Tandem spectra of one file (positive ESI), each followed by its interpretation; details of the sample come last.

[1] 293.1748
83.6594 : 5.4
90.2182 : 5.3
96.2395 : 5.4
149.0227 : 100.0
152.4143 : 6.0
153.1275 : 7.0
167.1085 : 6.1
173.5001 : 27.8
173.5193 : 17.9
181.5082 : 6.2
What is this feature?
C17H25O4+; most likely C17H24O4 as [M+H]+. No structure assigned. Class: Benzene and substituted derivatives. Elutes at 16.0 min.
Possible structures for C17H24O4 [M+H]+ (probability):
- monoisononyl phthalate, CC(C)CCCCCCOC(=O)c1ccccc1C(=O)O: 13%
- 2-nonoxycarbonylbenzoic acid, CCCCCCCCCOC(=O)c1ccccc1C(=O)O: 4%
- none of these: 83%

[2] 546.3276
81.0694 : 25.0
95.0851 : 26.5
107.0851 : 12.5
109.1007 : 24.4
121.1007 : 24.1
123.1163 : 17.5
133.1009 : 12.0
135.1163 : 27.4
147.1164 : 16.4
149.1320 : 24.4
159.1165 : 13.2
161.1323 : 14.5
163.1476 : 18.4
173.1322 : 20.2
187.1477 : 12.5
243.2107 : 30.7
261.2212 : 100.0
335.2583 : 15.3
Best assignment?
Peaks explained: 243.2107 C18H27+, 135.1163 C10H15+, 95.0851 C7H11+, 81.0694 C6H9+. C27H48NO10+; most likely C27H44O10 as [M+NH4]+. No structure assigned. Class: Fatty Acyls. Elutes at 15.0 min.

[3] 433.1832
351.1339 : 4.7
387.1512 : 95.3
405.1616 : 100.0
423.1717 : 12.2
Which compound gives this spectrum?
Formula: undetermined. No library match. Elutes at 17.3 min.

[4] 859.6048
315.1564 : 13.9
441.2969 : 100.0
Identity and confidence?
[2M+Na]+ of C26H42O4; a weak lead is Diisononyl phthalate, CC(C)CCCCCCOC(=O)c1ccccc1C(=O)OCCCCCCC(C)C or something close to it. Class: Benzene and substituted derivatives. Another ion of the same compound would help confirm this. Elutes at 17.3 min.

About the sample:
Sample origin: Sorghum bicolor
Acquired on: Orbitrap Fusion
Study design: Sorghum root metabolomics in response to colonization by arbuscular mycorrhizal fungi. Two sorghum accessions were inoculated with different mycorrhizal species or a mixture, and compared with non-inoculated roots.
This injection: method: HSS T3 reversed-phase LC, positive ESI, Orbitrap Fusion; strain: accession PI56; material: root
Project: Sorghum Root Metabolomics
Keywords: Sorghum, root, plant
